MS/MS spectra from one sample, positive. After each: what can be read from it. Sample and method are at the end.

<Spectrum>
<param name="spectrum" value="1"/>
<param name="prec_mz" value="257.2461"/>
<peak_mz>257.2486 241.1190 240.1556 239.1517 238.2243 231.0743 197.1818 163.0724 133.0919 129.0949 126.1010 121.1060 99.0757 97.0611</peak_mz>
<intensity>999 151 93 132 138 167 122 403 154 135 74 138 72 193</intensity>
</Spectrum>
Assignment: Ion formula probably C16H33O2+. A better scan would help confirm this. Some main peaks are unassigned, so the spectrum may be mixed. tR 1.5 min.

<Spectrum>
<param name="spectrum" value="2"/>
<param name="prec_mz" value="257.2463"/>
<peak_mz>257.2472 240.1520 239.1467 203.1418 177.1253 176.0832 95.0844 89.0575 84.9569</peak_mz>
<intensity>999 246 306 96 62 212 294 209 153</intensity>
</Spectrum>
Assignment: C16H33O2+; most likely C16H32O2 as [M+H]+. No structure assigned. tR 1.6 min.

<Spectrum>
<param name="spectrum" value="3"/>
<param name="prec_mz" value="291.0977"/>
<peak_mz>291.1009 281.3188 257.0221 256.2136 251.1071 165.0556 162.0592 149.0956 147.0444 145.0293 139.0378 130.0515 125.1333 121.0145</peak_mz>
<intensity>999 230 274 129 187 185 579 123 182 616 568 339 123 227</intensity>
<ann>"C11H19N2O5S+ (precursor)" "" "" "" "" "C9H9O3+" "C6H12NO2S+" "C10H13O+" "C9H7O2+" "C9H5O2+" "C7H7O3+" "" "C9H17+" ""</ann>
</Spectrum>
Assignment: [M+H]+ of C11H18N2O5S; a weak lead is Glutamyl-S-allylcysteine, C=CCSCC(NC(=O)CCC(N)C(=O)O)C(=O)O or something close to it. A better scan would help confirm this. tR 1.6 min.
Chance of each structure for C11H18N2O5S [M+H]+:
  0.28 Glutamyl-S-allylcysteine, C=CCSCC(NC(=O)CCC(N)C(=O)O)C(=O)O
  0.23 CC=CSCC(NC(=O)CCC(N)C(=O)O)C(=O)O
  0.49 none of these

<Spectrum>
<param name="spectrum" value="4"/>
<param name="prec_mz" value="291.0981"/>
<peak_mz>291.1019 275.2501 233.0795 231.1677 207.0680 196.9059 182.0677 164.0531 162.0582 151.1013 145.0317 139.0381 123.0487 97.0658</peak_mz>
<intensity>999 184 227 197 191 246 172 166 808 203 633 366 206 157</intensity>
<ann>"C11H19N2O5S+ (precursor)" "" "" "" "C8H15O4S+" "" "" "C9H10NS+" "C6H12NO2S+" "" "C6H9O2S+" "C7H7O3+" "" "C6H9O+"</ann>
</Spectrum>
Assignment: [M+H]+ of C11H18N2O5S; a weak lead is Glutamyl-S-allylcysteine, C=CCSCC(NC(=O)CCC(N)C(=O)O)C(=O)O or something close to it. A better scan would help confirm this. tR 1.6 min.
Chance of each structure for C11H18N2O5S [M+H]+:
  0.31 Glutamyl-S-allylcysteine, C=CCSCC(NC(=O)CCC(N)C(=O)O)C(=O)O
  0.22 CC=CSCC(NC(=O)CCC(N)C(=O)O)C(=O)O
  0.03 NC(CCC(=O)NC1(C(=O)O)CCSCC1)C(=O)O (in silico)
  0.44 none of these

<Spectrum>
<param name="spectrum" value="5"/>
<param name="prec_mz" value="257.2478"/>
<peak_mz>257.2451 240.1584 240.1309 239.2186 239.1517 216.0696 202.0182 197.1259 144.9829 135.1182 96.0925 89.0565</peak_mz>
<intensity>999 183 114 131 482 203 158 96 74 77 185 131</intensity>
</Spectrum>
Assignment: Ion formula probably C16H33O2+. A better scan would help confirm this. tR 1.6 min.

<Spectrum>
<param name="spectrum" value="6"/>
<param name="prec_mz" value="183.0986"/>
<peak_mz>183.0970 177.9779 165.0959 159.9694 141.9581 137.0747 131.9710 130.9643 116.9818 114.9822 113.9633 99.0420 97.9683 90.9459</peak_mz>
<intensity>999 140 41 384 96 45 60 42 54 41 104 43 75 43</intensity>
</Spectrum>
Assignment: Reads as inorganic or metal-containing ion. tR 1.5 min.

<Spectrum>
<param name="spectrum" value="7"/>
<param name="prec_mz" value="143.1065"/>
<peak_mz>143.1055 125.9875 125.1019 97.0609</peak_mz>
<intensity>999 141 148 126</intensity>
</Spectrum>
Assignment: C8H15O2+; most likely C8H14O2 as [M+H]+. No structure assigned. tR 1.6 min.

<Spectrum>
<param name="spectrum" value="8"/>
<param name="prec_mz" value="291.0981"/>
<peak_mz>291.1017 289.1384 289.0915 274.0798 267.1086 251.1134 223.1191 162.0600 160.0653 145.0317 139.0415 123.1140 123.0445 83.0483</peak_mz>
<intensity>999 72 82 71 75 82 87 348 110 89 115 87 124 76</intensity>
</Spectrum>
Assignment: Ion formula probably C11H19N2O5S+. A better scan would help confirm this. tR 1.5 min.

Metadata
Organism: Homo sapiens
Acquired on: maXis
Preparation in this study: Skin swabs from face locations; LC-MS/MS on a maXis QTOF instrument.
Time: end of washout, week 4
Treatment: no cleanser (washout, water only)
Material: facial skin swab
Study: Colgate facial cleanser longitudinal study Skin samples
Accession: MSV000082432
